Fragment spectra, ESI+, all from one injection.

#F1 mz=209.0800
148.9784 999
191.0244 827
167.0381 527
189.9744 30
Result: Ion formula probably C11H13O4+. Some main peaks are unassigned, so the spectrum may be mixed. Eluted at 533 s.

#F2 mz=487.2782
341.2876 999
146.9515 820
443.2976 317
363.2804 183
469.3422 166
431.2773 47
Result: Ion formula probably C23H45NaO7P+. This scan alone may not settle the call. Eluted at 541 s.

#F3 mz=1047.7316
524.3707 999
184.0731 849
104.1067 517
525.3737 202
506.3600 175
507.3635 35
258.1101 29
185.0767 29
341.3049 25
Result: Ion formula C52H109N2O14P2+; adduct and structure open. Likely class: Glycerophospholipids. Confidence 0.99. Eluted at 542 s.
Peak assignments: 104.1067 = C5H14NO+ | 184.0731 = C5H15NO4P+

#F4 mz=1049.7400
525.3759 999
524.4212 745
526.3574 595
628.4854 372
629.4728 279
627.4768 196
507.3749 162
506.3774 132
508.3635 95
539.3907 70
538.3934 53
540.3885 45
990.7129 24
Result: Ion formula probably C52H109N2O14P2+. What was isolated is the M+2 isotope of that ion. Eluted at 546 s.

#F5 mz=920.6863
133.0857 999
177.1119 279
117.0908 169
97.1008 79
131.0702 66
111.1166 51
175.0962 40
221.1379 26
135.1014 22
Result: C46H98NO16+; most likely C46H94O16 as [M+NH4]+. No structure assigned. Confidence 0.81. Eluted at 555 s.
Possible structures for C46H94O16 [M+NH4]+ (probability): CCCCCCCCCCCCCCCCOCCOCCOCCOCCOCCOCCOCCOCCOCCOCCOCCOCCOCCOCCOCCO (45%) | none of these (55%)
Peak assignments: 97.1008 = C7H13+ | 111.1166 = C8H15+ | 117.0908 = C6H13O2+ | 131.0702 = C6H11O3+ | 133.0857 = C6H13O3+ | 175.0962 = C8H15O4+ | 177.1119 = C8H17O4+

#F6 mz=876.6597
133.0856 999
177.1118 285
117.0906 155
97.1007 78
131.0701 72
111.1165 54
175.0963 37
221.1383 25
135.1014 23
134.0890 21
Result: C44H94NO15+; most likely C44H90O15 as [M+NH4]+. No structure assigned. Likely class: Organooxygen compounds. Confidence 0.84. Eluted at 561 s.
Possible structures for C44H90O15 [M+NH4]+ (probability): CCCCCCCCCCCCCCCCOCCOCCOCCOCCOCCOCCOCCOCCOCCOCCOCCOCCOCCOCCO (48%) | none of these (52%)
Peak assignments: 97.1007 = C7H13+ | 111.1165 = C8H15+ | 117.0906 = C6H13O2+ | 131.0701 = C6H11O3+ | 133.0856 = C6H13O3+ | 177.1118 = C8H17O4+

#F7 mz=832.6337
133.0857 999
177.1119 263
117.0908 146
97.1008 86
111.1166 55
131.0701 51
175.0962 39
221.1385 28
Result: [M+NH4]+ of C42H86O14; a weak lead is CCCCCCCCCCCCCCCCOCCOCCOCCOCCOCCOCCOCCOCCOCCOCCOCCOCCOCCO or something close to it. Likely class: Organooxygen compounds. Confidence 0.56. Eluted at 568 s.
Possible structures for C42H86O14 [M+NH4]+ (probability): CCCCCCCCCCCCCCCCOCCOCCOCCOCCOCCOCCOCCOCCOCCOCCOCCOCCOCCO (56%) | none of these (44%)
Peak assignments: 97.1008 = C7H13+ | 111.1166 = C8H15+ | 117.0908 = C6H13O2+ | 131.0701 = C6H11O3+ | 133.0857 = C6H13O3+ | 177.1119 = C8H17O4+

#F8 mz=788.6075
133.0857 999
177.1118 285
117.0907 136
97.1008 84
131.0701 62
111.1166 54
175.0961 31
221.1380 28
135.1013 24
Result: [M+NH4]+ of C40H82O13; a weak lead is CCCCCCCCCCCCCCCCOCCOCCOCCOCCOCCOCCOCCOCCOCCOCCOCCOCCO or something close to it. Likely class: Organooxygen compounds. Confidence 0.58. Eluted at 575 s.
Possible structures for C40H82O13 [M+NH4]+ (probability): CCCCCCCCCCCCCCCCOCCOCCOCCOCCOCCOCCOCCOCCOCCOCCOCCOCCO (58%) | CCCCCCCCC(CCCCCC)COCCOCCOCCOCCOCCOCCOCCOCCOCCOCCOCCOCCO (4%) | none of these (38%)
Peak assignments: 97.1008 = C7H13+ | 111.1166 = C8H15+ | 117.0907 = C6H13O2+ | 131.0701 = C6H11O3+ | 133.0857 = C6H13O3+ | 177.1118 = C8H17O4+

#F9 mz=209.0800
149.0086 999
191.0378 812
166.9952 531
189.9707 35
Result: Ion formula probably C11H13O4+. This scan alone may not settle the call. Some main peaks are unassigned, so the spectrum may be mixed. Eluted at 582 s.

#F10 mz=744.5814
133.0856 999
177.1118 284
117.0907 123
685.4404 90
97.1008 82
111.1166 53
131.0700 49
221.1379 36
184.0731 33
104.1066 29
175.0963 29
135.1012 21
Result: [M+NH4]+ of C38H78O12; a weak lead is CCCCCCCCCCCCCCCCOCCOCCOCCOCCOCCOCCOCCOCCOCCOCCOCCO or something close to it. Likely class: Organooxygen compounds. Confidence 0.62. Eluted at 583 s.
Possible structures for C38H78O12 [M+NH4]+ (probability): CCCCCCCCCCCCCCCCOCCOCCOCCOCCOCCOCCOCCOCCOCCOCCOCCO (62%) | none of these (38%)
Peak assignments: 97.1008 = C7H13+ | 111.1166 = C8H15+ | 117.0907 = C6H13O2+ | 131.0700 = C6H11O3+ | 133.0856 = C6H13O3+ | 177.1118 = C8H17O4+

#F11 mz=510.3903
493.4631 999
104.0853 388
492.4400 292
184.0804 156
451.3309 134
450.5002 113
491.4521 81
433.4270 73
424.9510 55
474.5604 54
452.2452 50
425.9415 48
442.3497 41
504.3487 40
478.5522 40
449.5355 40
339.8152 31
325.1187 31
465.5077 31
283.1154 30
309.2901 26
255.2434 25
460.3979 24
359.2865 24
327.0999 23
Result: Ion formula probably C26H57NO6P+. Some main peaks are unassigned, so the spectrum may be mixed. Eluted at 600 s.

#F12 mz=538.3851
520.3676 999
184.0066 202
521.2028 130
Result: Ion formula probably C27H57NO7P+. Eluted at 604 s.

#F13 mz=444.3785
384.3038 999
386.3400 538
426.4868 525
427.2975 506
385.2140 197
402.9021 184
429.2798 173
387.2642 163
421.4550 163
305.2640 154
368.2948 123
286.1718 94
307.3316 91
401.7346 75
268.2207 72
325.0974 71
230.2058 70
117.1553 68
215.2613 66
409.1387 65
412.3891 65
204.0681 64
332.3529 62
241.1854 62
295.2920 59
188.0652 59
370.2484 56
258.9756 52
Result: Likely siloxane background ion. This scan alone may not settle the call. Confidence 0.93. Eluted at 619 s.

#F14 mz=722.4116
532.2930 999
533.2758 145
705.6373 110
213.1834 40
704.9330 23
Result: [M+Na]+ of C42H57N3O6; best candidate, uncertain: Antioxidant TH-1790, Cc1cc(C(C)(C)C)c(O)c(C)c1Cn1c(=O)n(Cc2c(C)cc(C(C)(C)C)c(O)c2C)c(=O)n(Cc2c(C)cc(C(C)(C)C)c(O)c2C)c1=O. Likely class: Benzene and substituted derivatives. This scan alone may not settle the call. Confidence 0.53. Eluted at 629 s.
Possible structures for C42H57N3O6 [M+Na]+ (probability): Antioxidant TH-1790, Cc1cc(C(C)(C)C)c(O)c(C)c1Cn1c(=O)n(Cc2c(C)cc(C(C)(C)C)c(O)c2C)c(=O)n(Cc2c(C)cc(C(C)(C)C)c(O)c2C)c1=O (53%) | CCc1cc(Cn2c(=O)n(Cc3cc(CC)c(O)c(C(C)(C)C)c3)c(=O)n(Cc3cc(CC)c(O)c(C(C)(C)C)c3)c2=O)cc(C(C)(C)C)c1O (3%) | CC(C)c1cc(Cn2c(=O)n(Cc3cc(C(C)C)c(O)c(C(C)C)c3)c(=O)n(Cc3cc(C(C)C)c(O)c(C(C)C)c3)c2=O)cc(C(C)C)c1O (3%) | none of these (41%)
Peak assignments: 532.2930 = C33H39N3NaO2+ | 533.2758 = C33H38N2NaO3+

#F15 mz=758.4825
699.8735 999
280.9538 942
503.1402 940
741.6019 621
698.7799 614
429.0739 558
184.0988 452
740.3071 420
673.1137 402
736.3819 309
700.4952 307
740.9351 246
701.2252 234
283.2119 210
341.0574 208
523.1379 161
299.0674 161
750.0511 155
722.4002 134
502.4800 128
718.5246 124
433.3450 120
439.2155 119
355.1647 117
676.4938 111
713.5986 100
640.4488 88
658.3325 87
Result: Ion formula probably C44H64N5O6+. This ion alone may not settle the call. Eluted at 630 s.

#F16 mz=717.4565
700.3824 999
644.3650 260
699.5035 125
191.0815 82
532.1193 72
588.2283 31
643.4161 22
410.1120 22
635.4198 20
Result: Ion formula probably C42H61N4O6+. This scan alone may not settle the call. Some main peaks are unassigned, so the spectrum may be mixed. Eluted at 632 s.

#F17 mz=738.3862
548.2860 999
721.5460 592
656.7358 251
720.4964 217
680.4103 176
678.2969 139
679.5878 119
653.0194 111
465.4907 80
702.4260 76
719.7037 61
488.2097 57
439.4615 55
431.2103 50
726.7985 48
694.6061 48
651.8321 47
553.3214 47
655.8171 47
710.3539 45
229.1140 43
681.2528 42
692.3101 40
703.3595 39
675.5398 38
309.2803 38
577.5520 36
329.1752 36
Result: Ion formula probably C42H57KN3O6+. This ion alone may not settle the call. Eluted at 635 s.

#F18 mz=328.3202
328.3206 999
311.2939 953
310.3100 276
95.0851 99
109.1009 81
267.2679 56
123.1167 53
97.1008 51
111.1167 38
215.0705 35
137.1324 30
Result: Likely NAE 18:0, CCCCCCCCCCCCCCCCCC(=O)NCCO or a close isomer (C20H41NO2, [M+H]+). Likely class: Organonitrogen compounds. Confidence 0.70. Eluted at 643 s.
Possible structures for C20H41NO2 [M+H]+ (probability): NAE 18:0, CCCCCCCCCCCCCCCCCC(=O)NCCO (70%) | none of these (30%)
Peak assignments: 95.0851 = C7H11+ | 97.1008 = C7H13+ | 109.1009 = C8H13+ | 123.1167 = C9H15+ | 267.2679 = C18H35O+ (loss of C2H7NO) | 310.3100 = C20H40NO+ (loss of H2O) | 311.2939 = C20H39O2+ (loss of NH3) | 328.3206 = C20H42NO2+ (precursor)

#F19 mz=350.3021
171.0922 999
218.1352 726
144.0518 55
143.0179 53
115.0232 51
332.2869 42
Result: Ion formula C20H41NNaO2+; adduct and structure open. This ion alone may not settle the call. Eluted at 644 s.

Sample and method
Sample origin: Homo sapiens
Acquired on: LTQ Velos ETD
Study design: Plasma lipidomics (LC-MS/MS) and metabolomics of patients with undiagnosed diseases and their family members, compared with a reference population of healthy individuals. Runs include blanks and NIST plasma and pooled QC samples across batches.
This injection: clinical group: undiagnosed disease network participant (proband or relative); method: LC-MS/MS lipidomics, positive mode; material: blood plasma
Project: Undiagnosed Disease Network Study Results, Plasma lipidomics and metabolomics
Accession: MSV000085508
